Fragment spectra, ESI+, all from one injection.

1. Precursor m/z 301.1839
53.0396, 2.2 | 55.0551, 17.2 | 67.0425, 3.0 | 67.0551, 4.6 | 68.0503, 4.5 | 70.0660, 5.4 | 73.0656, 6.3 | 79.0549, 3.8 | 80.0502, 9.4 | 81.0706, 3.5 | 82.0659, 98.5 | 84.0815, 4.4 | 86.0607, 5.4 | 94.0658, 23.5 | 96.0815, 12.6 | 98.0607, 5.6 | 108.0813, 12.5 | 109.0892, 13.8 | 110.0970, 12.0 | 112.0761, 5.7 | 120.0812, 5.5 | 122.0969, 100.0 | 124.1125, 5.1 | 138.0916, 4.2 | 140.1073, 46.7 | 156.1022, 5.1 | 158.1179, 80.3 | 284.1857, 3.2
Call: Ion formula C15H26NO5+; adduct and structure open. The selected precursor is its M+1 isotope peak. Confidence 0.97. Elutes at 310 s.

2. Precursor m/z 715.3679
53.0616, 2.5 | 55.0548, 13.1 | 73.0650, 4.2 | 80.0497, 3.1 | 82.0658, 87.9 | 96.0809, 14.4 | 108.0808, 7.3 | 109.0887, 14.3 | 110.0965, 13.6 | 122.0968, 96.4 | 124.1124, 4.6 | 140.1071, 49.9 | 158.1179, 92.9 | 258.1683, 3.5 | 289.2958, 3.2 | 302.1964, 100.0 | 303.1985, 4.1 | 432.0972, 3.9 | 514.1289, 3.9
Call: Small ions: 158.1179 C8H16NO2+, 140.1071 C8H14NO+, 122.0968 C8H12N+, 110.0965 C7H12N+, 108.0808 C7H10N+, 96.0809 C6H10N+, 82.0658 C5H8N+, 55.0548 C4H7+. No formula scored well. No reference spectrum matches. Elutes at 312 s.

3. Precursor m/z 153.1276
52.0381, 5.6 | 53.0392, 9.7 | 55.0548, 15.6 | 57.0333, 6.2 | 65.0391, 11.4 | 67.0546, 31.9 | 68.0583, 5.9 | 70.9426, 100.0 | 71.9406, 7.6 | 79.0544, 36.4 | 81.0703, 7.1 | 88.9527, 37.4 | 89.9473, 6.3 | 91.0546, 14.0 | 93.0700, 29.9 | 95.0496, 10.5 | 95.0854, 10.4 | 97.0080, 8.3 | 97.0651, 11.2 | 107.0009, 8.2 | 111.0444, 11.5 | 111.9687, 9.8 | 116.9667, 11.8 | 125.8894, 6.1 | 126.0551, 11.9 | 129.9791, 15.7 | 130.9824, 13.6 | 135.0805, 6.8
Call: Likely formula C10H16O ([M+H]+, ion C10H17O+). Much of the strong signal is not assigned to this ion. Elutes at 302 s.

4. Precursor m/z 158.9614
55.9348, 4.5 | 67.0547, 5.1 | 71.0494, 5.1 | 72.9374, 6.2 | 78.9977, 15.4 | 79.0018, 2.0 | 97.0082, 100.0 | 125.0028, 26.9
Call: No formula scored well. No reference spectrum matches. Elutes at 298 s.

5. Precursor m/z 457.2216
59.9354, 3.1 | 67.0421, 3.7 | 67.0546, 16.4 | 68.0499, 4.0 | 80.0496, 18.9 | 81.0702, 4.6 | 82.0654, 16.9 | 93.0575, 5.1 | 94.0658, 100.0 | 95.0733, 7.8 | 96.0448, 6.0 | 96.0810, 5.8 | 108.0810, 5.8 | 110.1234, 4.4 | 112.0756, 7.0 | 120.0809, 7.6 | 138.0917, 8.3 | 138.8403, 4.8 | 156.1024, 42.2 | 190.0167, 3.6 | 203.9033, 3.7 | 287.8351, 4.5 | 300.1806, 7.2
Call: Small ions: 156.1024 C8H14NO2+, 138.0917 C8H12NO+, 120.0809 C8H10N+, 112.0756 C6H10NO+, 108.0810 C7H10N+, 96.0810 C6H10N+, 96.0448 C5H6NO+, 94.0658 C6H8N+, 82.0654 C5H8N+, 80.0496 C5H6N+, 67.0546 C5H7+. No formula scored well. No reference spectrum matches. Elutes at 319 s.

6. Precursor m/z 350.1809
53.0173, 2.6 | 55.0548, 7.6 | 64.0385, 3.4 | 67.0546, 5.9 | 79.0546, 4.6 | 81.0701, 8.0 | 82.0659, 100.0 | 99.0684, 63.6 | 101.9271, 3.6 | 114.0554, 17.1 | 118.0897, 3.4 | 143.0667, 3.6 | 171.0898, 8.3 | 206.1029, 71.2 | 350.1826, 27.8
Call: Small ions: 114.0554 C5H8NO2+, 81.0701 C6H9+, 67.0546 C5H7+, 55.0548 C4H7+. No formula scored well. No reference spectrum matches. Elutes at 297 s.

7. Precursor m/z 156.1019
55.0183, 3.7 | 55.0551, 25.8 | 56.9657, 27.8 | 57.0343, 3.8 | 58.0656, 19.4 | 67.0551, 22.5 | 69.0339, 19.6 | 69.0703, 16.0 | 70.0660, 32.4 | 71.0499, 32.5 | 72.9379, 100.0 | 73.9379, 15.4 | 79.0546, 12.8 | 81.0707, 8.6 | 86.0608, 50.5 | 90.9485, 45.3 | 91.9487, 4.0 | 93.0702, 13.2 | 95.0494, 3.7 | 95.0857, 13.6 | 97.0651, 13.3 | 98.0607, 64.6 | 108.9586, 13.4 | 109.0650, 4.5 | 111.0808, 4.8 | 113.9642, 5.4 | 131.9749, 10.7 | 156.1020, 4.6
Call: Ion formula C8H14NO2+; adduct and structure open. Confidence 0.96. Elutes at 302 s.
Fragment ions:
55.0551: C4H7+
58.0656: C3H8N+ (C5H6O2 lost)
67.0551: C5H7+ (C3H7NO2 lost)
69.0339: C4H5O+ (C4H9NO lost)
69.0703: C5H9+ (C3H5NO2 lost)
70.0660: C4H8N+ (C4H6O2 lost)
71.0499: C4H7O+ (C4H7NO lost)
79.0546: C6H7+ (C2H7NO2 lost)
81.0707: C6H9+ (C2H5NO2 lost)
86.0608: C4H8NO+ (C4H6O lost)
93.0702: C7H9+ (CH5NO2 lost)
95.0857: C7H11+ (CH3NO2 lost)
97.0651: C6H9O+ (C2H5NO lost)
98.0607: C5H8NO+ (C3H6O lost)
109.0650: C7H9O+ (CH5NO lost)
111.0808: C7H11O+ (CH3NO lost)
156.1020: precursor

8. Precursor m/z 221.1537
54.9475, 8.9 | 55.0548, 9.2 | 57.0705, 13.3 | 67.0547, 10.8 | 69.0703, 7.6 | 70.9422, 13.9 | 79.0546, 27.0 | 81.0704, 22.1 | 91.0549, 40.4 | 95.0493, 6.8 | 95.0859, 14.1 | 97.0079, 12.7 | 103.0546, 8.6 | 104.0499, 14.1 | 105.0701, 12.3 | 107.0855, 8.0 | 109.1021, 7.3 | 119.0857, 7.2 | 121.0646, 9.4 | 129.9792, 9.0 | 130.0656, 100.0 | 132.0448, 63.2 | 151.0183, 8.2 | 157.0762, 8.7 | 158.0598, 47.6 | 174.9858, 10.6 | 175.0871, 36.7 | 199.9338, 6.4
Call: Tentative composition C14H21O2+. Much of the strong signal is not assigned to this ion. Elutes at 314 s.

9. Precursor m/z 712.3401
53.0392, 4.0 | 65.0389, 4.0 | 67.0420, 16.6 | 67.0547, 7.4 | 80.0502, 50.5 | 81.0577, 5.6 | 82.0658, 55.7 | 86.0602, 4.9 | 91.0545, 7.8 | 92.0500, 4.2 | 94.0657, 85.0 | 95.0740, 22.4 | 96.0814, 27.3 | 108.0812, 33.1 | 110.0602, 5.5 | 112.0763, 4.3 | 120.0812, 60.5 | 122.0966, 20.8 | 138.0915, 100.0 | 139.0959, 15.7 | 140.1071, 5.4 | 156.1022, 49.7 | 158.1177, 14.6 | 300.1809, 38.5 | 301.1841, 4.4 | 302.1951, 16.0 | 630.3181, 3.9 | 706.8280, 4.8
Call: Small ions: 158.1177 C8H16NO2+, 156.1022 C8H14NO2+, 140.1071 C8H14NO+, 138.0915 C8H12NO+, 122.0966 C8H12N+, 120.0812 C8H10N+, 110.0602 C6H8NO+, 108.0812 C7H10N+, 96.0814 C6H10N+, 94.0657 C6H8N+, 91.0545 C7H7+, 82.0658 C5H8N+, 67.0547 C5H7+. Commonly read as 120.0812 (phenylalanine immonium), though other structures fit. No formula scored well. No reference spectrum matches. Elutes at 330 s.

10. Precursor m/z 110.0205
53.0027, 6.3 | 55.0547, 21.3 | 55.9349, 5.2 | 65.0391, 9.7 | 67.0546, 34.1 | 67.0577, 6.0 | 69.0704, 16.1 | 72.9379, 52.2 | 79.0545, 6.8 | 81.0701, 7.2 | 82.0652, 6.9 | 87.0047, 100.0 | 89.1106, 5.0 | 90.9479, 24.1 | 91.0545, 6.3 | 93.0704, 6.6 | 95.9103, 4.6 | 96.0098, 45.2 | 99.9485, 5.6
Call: Small ions: 65.0391 C5H5+. No formula scored well. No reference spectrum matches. Elutes at 330 s.

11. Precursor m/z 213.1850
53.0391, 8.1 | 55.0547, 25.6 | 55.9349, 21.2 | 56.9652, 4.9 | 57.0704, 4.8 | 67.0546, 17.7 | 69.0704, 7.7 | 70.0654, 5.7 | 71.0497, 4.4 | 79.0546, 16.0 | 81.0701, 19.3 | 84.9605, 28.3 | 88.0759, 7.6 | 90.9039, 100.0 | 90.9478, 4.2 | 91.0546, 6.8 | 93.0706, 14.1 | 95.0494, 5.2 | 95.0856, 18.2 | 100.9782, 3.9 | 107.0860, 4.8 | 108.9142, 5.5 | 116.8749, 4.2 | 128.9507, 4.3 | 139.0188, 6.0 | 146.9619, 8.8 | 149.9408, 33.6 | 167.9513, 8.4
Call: Likely formula C13H24O2 ([M+H]+, ion C13H25O2+). Much of the strong signal is not assigned to this ion. Elutes at 313 s.

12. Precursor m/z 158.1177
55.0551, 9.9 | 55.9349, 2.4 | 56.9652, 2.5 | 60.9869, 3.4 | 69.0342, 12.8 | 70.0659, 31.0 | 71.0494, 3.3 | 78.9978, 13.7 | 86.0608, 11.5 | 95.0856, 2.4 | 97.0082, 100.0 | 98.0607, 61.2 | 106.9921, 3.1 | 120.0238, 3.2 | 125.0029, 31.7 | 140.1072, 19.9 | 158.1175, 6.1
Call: Likely formula C8H15NO2 ([M+H]+, ion C8H16NO2+). Much of the strong signal is not assigned to this ion. Elutes at 321 s.

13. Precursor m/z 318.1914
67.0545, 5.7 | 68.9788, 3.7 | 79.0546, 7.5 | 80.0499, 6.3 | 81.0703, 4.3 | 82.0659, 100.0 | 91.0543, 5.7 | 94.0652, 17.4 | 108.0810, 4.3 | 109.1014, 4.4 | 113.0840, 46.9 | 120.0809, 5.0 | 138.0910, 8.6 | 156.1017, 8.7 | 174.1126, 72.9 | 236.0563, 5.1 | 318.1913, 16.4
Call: [M+H]+ of C15H27NO6; a weak lead is CC(C)C(O)(C(=O)OCC1CC[N+]2([O-])CCC(O)C12)C(C)O or something close to it. Likely class: Pyrrolizidines. Confidence 0.52. Elutes at 312 s.
Ranked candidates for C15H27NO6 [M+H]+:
CC(C)C(O)(C(=O)OCC1CC[N+]2([O-])CCC(O)C12)C(C)O, p=30%
CC(C)C(O)(C(=O)OC1CC[N+]2([O-])CCC(CO)C12)C(C)O, p=15%
not listed, p=55%
Fragment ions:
67.0545: C5H7+
79.0546: C6H7+
80.0499: C5H6N+
81.0703: C6H9+
82.0659: C5H8N+
91.0543: C7H7+
94.0652: C6H8N+
108.0810: C7H10N+
109.1014: C8H13+
120.0809: C8H10N+
138.0910: C8H12NO+
156.1017: C8H14NO2+
174.1126: C8H16NO3+
318.1913: precursor

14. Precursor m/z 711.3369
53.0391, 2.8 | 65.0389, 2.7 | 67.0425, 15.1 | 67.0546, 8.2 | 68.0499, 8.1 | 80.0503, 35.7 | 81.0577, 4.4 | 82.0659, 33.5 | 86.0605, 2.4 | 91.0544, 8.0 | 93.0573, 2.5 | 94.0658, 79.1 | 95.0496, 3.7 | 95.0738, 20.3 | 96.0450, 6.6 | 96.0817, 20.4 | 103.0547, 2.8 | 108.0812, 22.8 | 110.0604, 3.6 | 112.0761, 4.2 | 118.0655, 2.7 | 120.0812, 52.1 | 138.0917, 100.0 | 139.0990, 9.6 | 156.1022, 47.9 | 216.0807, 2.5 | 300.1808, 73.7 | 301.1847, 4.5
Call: Small ions: 156.1022 C8H14NO2+, 138.0917 C8H12NO+, 120.0812 C8H10N+, 108.0812 C7H10N+, 96.0450 C5H6NO+, 94.0658 C6H8N+, 91.0544 C7H7+, 68.0499 C4H6N+, 67.0546 C5H7+. Commonly read as 120.0812 (phenylalanine immonium), though other structures fit. No formula scored well. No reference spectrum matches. Elutes at 332 s.

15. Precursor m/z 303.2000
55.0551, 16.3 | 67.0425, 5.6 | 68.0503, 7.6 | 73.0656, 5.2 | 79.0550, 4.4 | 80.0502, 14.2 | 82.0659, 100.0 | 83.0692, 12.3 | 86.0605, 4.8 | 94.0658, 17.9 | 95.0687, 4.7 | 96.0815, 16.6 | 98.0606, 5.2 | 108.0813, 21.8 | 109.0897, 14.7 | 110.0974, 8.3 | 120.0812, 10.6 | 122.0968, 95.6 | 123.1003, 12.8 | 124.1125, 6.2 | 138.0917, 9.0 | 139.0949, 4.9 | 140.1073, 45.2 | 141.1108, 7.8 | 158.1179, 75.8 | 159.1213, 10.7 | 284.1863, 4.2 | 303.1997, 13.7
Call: Small ions: 98.0606 C5H8NO+, 96.0815 C6H10N+, 94.0658 C6H8N+. No formula scored well. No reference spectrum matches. Elutes at 332 s.

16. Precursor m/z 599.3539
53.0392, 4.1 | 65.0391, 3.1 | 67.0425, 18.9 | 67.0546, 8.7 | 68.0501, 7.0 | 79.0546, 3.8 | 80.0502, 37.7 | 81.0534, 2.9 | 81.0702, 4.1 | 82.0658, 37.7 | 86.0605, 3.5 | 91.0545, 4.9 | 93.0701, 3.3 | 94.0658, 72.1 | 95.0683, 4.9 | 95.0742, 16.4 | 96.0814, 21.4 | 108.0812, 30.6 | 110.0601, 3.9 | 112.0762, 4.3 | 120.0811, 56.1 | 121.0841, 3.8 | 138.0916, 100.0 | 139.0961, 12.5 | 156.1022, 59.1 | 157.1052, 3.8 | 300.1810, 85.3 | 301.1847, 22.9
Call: [2M+H]+ of C15H25NO5; a weak lead is Rinderine, CC(C)C(O)(C(=O)OCC1=CCN2CCC(O)C12)C(C)O or something close to it. This ion alone may not settle the call. Confidence 0.67. Elutes at 333 s.
Fragment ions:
53.0392: C4H5+
67.0546: C5H7+
68.0501: C4H6N+
80.0502: C5H6N+
81.0702: C6H9+
82.0658: C5H8N+
91.0545: C7H7+
94.0658: C6H8N+
96.0814: C6H10N+
108.0812: C7H10N+
112.0762: C6H10NO+
120.0811: C8H10N+
138.0916: C8H12NO+
156.1022: C8H14NO2+
300.1810: C15H26NO5+

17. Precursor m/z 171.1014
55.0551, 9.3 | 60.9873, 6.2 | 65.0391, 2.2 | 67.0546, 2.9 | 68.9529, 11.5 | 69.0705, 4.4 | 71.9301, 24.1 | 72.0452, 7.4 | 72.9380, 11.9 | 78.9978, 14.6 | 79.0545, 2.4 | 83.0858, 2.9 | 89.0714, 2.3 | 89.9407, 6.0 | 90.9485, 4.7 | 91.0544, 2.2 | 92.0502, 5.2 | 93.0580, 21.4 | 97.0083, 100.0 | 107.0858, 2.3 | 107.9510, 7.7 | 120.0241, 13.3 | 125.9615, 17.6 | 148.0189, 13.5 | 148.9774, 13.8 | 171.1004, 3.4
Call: Tentative composition C9H15O3+. The call may need more than this one scan. Much of the strong signal is not assigned to this ion. Elutes at 301 s.

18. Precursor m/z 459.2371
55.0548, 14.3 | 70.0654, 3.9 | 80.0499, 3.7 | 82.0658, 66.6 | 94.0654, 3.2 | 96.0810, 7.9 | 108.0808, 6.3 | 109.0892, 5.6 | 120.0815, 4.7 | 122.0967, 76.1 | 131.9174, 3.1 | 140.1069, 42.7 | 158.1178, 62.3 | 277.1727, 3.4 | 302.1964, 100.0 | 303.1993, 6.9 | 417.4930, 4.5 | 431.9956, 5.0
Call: Small ions: 158.1178 C8H16NO2+, 140.1069 C8H14NO+, 122.0967 C8H12N+, 108.0808 C7H10N+, 96.0810 C6H10N+, 82.0658 C5H8N+, 55.0548 C4H7+. No formula scored well. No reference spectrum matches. Elutes at 311 s.

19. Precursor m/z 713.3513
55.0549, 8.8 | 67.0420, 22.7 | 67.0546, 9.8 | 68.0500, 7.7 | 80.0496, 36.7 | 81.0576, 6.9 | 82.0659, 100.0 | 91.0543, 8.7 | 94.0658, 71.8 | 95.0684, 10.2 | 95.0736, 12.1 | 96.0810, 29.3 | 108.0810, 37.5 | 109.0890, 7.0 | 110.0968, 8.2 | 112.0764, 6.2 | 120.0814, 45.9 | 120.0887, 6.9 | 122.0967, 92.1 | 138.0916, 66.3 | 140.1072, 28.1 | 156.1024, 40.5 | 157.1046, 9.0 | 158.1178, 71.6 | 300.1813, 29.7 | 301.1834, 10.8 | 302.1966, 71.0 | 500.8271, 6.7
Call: Small ions: 158.1178 C8H16NO2+, 156.1024 C8H14NO2+, 140.1072 C8H14NO+, 138.0916 C8H12NO+, 122.0967 C8H12N+, 120.0814 C8H10N+, 112.0764 C6H10NO+, 110.0968 C7H12N+, 108.0810 C7H10N+, 96.0810 C6H10N+, 94.0658 C6H8N+, 91.0543 C7H7+, 80.0496 C5H6N+, 68.0500 C4H6N+, 67.0546 C5H7+, 55.0549 C4H7+. Commonly read as 120.0814 (phenylalanine immonium), though other structures fit. No formula scored well. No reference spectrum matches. Elutes at 330 s.

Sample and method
Instrument: Thermo-Fisher Q-Orbitrap MS/MS
Preparation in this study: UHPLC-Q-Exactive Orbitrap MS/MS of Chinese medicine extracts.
Project: B metadata-massive datasets upload-2021-11-1
MassIVE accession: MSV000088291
